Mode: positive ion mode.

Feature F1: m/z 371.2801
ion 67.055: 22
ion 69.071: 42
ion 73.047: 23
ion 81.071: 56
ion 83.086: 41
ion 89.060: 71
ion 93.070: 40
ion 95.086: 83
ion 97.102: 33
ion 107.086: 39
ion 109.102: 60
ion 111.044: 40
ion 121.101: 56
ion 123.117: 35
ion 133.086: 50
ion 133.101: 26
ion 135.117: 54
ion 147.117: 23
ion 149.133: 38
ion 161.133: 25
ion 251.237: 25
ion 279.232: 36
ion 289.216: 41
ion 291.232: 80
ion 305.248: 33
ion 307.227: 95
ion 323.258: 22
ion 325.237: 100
Ion C21H39O5+, likely [M+H]+ of C21H38O5; structure open. Confidence 0.76. RT = 11.3 min.
Peak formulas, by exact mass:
- 67.055 = C5H7+
- 69.071 = C5H9+
- 81.071 = C6H9+
- 83.086 = C6H11+
- 93.070 = C7H9+
- 95.086 = C7H11+
- 97.102 = C7H13+
- 107.086 = C8H11+
- 109.102 = C8H13+
- 111.044 = C6H7O2+
- 121.101 = C9H13+
- 123.117 = C9H15+
- 133.101 = C10H13+
- 135.117 = C10H15+
- 147.117 = C11H15+
- 149.133 = C11H17+
- 161.133 = C12H17+
- 251.237 = C17H31O+
- 279.232 = C18H31O2+ (loss of C3H8O3)
- 289.216 = C19H29O2+ (loss of C2H10O3)
- 291.232 = C19H31O2+ (loss of C2H8O3)
- 305.248 = C20H33O2+ (loss of CH6O3)
- 307.227 = C19H31O3+ (loss of C2H8O2)
- 323.258 = C20H35O3+ (loss of CH4O2)
- 325.237 = C19H33O4+ (loss of C2H6O)

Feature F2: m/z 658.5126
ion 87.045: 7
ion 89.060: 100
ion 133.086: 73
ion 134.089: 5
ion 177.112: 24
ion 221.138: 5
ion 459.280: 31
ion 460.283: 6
Ion C33H72NO11+, likely [M+NH4]+ of C33H68O11; structure open. Likely class: Organooxygen compounds. Confidence 0.76. RT = 11.3 min.
Peak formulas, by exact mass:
- 87.045 = C4H7O2+
- 89.060 = C4H9O2+
- 133.086 = C6H13O3+
- 177.112 = C8H17O4+
- 221.138 = C10H21O5+
- 459.280 = C20H43O11+
Possible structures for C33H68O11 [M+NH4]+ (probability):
- 0.23 C13-Alcohol-10-ethoxylate, CCCCCCCCCCCCCOCCOCCOCCOCCOCCOCCOCCOCCOCCOCCO
- 0.20 CCCCCCCCCCCC(C)OCCOCCOCCOCCOCCOCCOCCOCCOCCOCCO
- 0.05 CC(C)CCCCCCCCCCOCCOCCOCCOCCOCCOCCOCCOCCOCCOCCO
- 0.52 none of these

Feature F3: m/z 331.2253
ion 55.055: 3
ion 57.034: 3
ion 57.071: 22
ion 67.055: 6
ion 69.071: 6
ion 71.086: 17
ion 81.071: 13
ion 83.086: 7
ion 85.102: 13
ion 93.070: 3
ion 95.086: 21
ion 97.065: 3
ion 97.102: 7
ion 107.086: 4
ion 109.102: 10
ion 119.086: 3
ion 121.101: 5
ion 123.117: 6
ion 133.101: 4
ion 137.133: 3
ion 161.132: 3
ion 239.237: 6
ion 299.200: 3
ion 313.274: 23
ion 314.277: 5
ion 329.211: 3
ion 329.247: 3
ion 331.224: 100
Ion formula probably C19H32NaO3+. Confidence 0.64. RT = 11.3 min.
Peak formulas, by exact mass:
- 55.055 = C4H7+
- 57.034 = C3H5O+
- 57.071 = C4H9+
- 67.055 = C5H7+
- 69.071 = C5H9+
- 71.086 = C5H11+
- 81.071 = C6H9+
- 83.086 = C6H11+
- 85.102 = C6H13+
- 93.070 = C7H9+
- 95.086 = C7H11+
- 97.065 = C6H9O+
- 97.102 = C7H13+
- 107.086 = C8H11+
- 109.102 = C8H13+
- 119.086 = C9H11+
- 121.101 = C9H13+
- 123.117 = C9H15+
- 133.101 = C10H13+
- 137.133 = C10H17+
- 161.132 = C12H17+
- 239.237 = C16H31O+ (loss of C3HNaO2)
- 299.200 = C18H28NaO2+ (loss of CH4O)
- 331.224 = C19H32NaO3+ precursor

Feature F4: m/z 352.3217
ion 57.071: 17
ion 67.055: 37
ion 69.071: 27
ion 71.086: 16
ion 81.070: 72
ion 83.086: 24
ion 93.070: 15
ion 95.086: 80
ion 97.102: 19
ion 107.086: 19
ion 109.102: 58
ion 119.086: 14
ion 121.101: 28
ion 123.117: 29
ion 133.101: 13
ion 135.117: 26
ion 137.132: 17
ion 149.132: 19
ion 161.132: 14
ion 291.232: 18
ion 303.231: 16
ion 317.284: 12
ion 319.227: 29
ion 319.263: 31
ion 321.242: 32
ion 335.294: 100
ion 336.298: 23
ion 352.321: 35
Ion C22H42NO2+, likely [M+NH4]+ of C22H38O2; structure open. Likely class: Fatty Acyls. Confidence 0.89. RT = 11.3 min.
Peak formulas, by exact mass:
- 57.071 = C4H9+
- 67.055 = C5H7+
- 69.071 = C5H9+
- 71.086 = C5H11+
- 81.070 = C6H9+
- 83.086 = C6H11+
- 93.070 = C7H9+
- 95.086 = C7H11+
- 97.102 = C7H13+
- 107.086 = C8H11+
- 109.102 = C8H13+
- 119.086 = C9H11+
- 121.101 = C9H13+
- 123.117 = C9H15+
- 133.101 = C10H13+
- 135.117 = C10H15+
- 137.132 = C10H17+
- 149.132 = C11H17+
- 161.132 = C12H17+
- 317.284 = C22H37O+ (loss of H2O + NH3)
- 335.294 = C22H39O2+ (loss of NH3)
- 352.321 = C22H42NO2+ precursor

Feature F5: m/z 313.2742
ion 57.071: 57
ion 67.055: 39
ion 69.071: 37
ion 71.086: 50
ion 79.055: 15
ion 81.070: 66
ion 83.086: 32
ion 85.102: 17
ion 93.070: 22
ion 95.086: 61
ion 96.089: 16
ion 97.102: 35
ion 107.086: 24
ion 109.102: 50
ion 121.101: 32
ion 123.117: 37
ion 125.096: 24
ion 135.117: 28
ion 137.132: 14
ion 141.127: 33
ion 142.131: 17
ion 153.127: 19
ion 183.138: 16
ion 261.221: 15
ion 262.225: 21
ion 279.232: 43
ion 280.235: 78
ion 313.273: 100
Ion formula C19H37O3+; adduct and structure open. Confidence 0.98. RT = 11.3 min.
Peak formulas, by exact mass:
- 57.071 = C4H9+
- 67.055 = C5H7+
- 69.071 = C5H9+
- 71.086 = C5H11+
- 79.055 = C6H7+
- 81.070 = C6H9+
- 83.086 = C6H11+
- 85.102 = C6H13+
- 93.070 = C7H9+
- 95.086 = C7H11+
- 97.102 = C7H13+
- 107.086 = C8H11+
- 109.102 = C8H13+
- 121.101 = C9H13+
- 123.117 = C9H15+
- 125.096 = C8H13O+
- 135.117 = C10H15+
- 137.132 = C10H17+
- 141.127 = C9H17O+
- 153.127 = C10H17O+
- 183.138 = C11H19O2+
- 261.221 = C18H29O+ (loss of CH8O2)
- 279.232 = C18H31O2+ (loss of CH6O)
- 313.273 = C19H37O3+ precursor

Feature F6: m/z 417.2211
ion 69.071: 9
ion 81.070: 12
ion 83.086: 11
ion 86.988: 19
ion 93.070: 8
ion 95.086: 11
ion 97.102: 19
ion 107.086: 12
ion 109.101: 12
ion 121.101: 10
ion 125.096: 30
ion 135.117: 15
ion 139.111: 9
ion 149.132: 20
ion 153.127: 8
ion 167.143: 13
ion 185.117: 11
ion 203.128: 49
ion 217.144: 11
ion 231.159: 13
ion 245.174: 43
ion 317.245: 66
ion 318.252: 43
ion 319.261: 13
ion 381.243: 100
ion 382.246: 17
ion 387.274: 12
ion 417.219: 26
Neutral losses: HCl to 381.243. Fragments with one fitting formula: 149.132 C11H17+, 135.117 C10H15+, 121.101 C9H13+, 109.101 C8H13+, 107.086 C8H11+, 97.102 C7H13+, 95.086 C7H11+, 93.070 C7H9+, 83.086 C6H11+, 81.070 C6H9+, 69.071 C5H9+. RT = 11.3 min

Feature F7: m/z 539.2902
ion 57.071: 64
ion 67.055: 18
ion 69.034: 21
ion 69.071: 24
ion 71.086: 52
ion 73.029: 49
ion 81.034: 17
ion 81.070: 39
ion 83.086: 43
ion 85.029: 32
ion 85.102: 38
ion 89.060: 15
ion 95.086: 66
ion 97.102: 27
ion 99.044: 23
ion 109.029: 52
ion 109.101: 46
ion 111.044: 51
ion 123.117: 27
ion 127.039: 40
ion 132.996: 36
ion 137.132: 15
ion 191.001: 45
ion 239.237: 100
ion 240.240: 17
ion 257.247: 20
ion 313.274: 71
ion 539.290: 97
Ion formula probably C25H47O10S+. Confidence 0.51. RT = 11.3 min.
Peak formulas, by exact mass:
- 57.071 = C4H9+
- 67.055 = C5H7+
- 69.034 = C4H5O+
- 69.071 = C5H9+
- 71.086 = C5H11+
- 73.029 = C3H5O2+
- 81.034 = C5H5O+
- 81.070 = C6H9+
- 83.086 = C6H11+
- 85.029 = C4H5O2+
- 85.102 = C6H13+
- 89.060 = C4H9O2+
- 95.086 = C7H11+
- 97.102 = C7H13+
- 99.044 = C5H7O2+
- 109.029 = C6H5O2+
- 109.101 = C8H13+
- 111.044 = C6H7O2+
- 123.117 = C9H15+
- 127.039 = C6H7O3+
- 132.996 = C4H5O3S+
- 137.132 = C10H17+
- 191.001 = C6H7O5S+
- 239.237 = C16H31O+
- 257.247 = C16H33O2+
- 313.274 = C19H37O3+
- 539.290 = C25H47O10S+ precursor

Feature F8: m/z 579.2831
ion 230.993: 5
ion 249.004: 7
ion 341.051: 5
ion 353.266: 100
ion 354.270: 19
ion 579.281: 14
Likely the lipid SQMG 16:0 (C25H48O11S, [M+Na]+). Confidence 0.74. RT = 11.3 min.
Peak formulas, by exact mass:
- 341.051 = C9H18NaO10S+
- 353.266 = C19H38NaO4+
- 579.281 = C25H48NaO11S+ precursor

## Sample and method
Listed for the study as a whole: Synechococcus, environmental samples
Mass spectrometer: Q Exactive HF-X
Preparation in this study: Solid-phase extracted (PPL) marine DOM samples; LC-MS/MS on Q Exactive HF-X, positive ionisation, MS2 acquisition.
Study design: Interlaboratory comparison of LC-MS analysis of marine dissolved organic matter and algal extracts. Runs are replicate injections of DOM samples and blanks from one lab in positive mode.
Method: positive mode, MS2, Q Exactive HF-X
Title: DOM Interlab-LCMS 2021 - lab 18
Tags: DOM, Interlab LCMS
MassIVE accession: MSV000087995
